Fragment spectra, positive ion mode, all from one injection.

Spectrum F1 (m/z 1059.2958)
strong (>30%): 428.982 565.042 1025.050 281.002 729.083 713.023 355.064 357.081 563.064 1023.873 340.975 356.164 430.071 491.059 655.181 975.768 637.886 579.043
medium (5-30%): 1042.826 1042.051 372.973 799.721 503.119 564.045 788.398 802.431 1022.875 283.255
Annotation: Peaks explained: 729.083 C28H25O23+, 713.023 C30H17O21+, 355.064 C15H15O10+. Best ion formula, uncertain: C49H55O26+. Retention 19.9 min.

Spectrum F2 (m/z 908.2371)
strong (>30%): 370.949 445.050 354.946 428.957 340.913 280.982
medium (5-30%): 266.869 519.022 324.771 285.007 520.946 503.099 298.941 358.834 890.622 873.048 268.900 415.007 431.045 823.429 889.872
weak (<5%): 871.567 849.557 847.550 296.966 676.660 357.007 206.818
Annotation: Likely siloxane background ion. A better scan would help confirm this. (p = 0.93). Retention 20.1 min.

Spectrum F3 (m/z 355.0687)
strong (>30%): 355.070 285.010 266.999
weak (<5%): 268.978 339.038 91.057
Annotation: Likely siloxane background ion. (p = 0.95). Retention 21.6 min.

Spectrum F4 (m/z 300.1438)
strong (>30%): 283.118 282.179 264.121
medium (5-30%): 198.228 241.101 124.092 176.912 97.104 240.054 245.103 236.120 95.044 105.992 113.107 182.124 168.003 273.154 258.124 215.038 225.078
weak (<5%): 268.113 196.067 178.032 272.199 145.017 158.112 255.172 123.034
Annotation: Neutral losses: NH3 to 283.118. Small ions: 113.107 C6H13N2+. Formula: undetermined. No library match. Retention 21.7 min.

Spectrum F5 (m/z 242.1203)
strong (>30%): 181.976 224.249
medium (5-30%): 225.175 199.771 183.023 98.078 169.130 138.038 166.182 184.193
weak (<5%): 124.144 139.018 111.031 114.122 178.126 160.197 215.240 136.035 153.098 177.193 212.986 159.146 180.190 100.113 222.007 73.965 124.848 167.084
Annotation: Best ion formula, uncertain: C12H20NO2S+. A better scan would help confirm this. Much of the strong signal is not assigned to this ion. Retention 21.8 min.

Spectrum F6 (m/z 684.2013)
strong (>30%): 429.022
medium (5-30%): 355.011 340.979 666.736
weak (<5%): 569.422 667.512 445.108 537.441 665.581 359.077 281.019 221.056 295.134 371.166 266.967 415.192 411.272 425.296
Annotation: Likely siloxane background ion. A better scan would help confirm this. (p = 0.93). Retention 22.5 min.

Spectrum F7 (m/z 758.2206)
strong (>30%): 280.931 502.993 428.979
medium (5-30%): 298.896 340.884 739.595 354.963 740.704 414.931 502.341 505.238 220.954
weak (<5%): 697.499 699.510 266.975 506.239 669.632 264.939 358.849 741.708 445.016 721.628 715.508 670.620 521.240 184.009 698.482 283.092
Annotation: Likely siloxane background ion. A better scan would help confirm this. (p = 0.93). Retention 23.5 min.

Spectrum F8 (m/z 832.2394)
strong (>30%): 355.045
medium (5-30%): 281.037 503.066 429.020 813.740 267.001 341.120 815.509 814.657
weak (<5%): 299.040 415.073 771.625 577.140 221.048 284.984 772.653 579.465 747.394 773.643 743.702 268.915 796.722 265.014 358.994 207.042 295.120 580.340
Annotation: Likely siloxane background ion. A better scan would help confirm this. (p = 0.93). Retention 24.3 min.

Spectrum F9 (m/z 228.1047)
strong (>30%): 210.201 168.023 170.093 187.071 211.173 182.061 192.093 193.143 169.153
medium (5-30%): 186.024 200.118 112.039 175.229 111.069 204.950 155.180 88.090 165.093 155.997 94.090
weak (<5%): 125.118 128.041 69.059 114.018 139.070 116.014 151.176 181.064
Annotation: Small ions: 112.039 C5H6NO2+. Formula: undetermined. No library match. Retention 29.8 min.

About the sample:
Instrument: LTQ Velos ETD
Run type: blank
Method: LC-MS/MS lipidomics positive mode
Dataset: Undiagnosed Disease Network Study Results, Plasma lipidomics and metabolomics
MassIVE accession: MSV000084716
